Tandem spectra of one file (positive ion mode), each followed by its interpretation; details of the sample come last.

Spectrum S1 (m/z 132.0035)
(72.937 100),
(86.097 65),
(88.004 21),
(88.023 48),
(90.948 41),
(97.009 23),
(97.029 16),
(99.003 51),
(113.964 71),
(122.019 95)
Not annotated. Eluted at 1.9 min.

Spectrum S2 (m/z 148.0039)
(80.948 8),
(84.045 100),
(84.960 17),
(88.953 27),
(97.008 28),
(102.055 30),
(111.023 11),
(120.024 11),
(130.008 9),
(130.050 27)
The ion is C2H7NNaO3S+. This ion alone may not settle the call. Much of the strong signal is not assigned to this ion. Eluted at 0.3 min.

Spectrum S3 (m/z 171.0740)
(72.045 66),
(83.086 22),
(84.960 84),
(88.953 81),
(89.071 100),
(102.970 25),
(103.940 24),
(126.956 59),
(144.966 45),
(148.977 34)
Best ion formula, uncertain: C5H12N2NaO3+. This ion alone may not settle the call. Much of the strong signal is not assigned to this ion. Eluted at 0.3 min.

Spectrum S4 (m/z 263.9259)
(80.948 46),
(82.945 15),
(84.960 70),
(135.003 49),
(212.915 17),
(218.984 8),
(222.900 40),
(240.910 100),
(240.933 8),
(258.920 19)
Reads as inorganic or metal-containing ion. Estimated probability 0.80. Eluted at 0.3 min.

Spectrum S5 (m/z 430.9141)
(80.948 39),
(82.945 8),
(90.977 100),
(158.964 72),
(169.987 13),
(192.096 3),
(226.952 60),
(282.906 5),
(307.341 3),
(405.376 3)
Reads as inorganic or metal-containing ion. Estimated probability 0.80. Eluted at 0.3 min.

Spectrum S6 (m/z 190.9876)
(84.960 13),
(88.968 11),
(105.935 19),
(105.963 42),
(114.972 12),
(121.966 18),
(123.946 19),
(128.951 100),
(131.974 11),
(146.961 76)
Reads as inorganic or metal-containing ion. Estimated probability 0.80. Eluted at 0.3 min.

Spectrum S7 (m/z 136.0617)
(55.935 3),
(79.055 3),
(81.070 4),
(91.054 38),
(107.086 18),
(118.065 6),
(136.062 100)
Best ion formula, uncertain: C5H6N5+. A better scan would help confirm this. Eluted at 1.4 min.

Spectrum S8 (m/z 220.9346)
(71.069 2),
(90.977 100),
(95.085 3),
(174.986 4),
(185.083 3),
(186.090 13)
Reads as inorganic or metal-containing ion. Estimated probability 0.80. Eluted at 1.2 min.

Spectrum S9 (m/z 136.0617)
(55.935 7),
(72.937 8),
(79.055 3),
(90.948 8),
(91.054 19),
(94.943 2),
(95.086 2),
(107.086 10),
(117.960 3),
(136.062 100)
Best ion formula, uncertain: C5H6N5+. A better scan would help confirm this. Eluted at 0.1 min.

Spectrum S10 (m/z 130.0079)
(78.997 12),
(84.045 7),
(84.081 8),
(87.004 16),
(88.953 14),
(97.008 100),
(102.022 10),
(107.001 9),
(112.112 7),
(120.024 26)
Unknown. Eluted at 0.2 min.

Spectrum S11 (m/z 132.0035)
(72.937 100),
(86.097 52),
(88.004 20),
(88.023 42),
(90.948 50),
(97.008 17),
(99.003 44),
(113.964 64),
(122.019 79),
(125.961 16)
Unassigned. Eluted at 1.3 min.

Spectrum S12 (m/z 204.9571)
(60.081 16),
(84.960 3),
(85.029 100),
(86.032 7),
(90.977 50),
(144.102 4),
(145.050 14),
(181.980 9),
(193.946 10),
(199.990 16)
Reads as inorganic or metal-containing ion. A better scan would help confirm this. Estimated probability 0.77. Eluted at 0.2 min.

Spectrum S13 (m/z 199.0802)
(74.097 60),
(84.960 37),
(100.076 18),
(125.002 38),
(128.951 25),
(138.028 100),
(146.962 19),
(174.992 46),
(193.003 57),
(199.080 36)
Unassigned. Eluted at 0.4 min.

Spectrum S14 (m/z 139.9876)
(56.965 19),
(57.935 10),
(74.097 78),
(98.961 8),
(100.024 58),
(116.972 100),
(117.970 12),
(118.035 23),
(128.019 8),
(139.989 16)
Reads as inorganic or metal-containing ion. A better scan would help confirm this. Estimated probability 0.78. Eluted at 0.2 min.

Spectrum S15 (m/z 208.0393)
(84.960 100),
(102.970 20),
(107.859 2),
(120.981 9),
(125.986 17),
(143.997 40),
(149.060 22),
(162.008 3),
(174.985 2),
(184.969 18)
Probably not a sample metabolite as such: calcium adduct ion, CaC7H10N3O2+. Estimated probability 0.66. Eluted at 1.1 min.
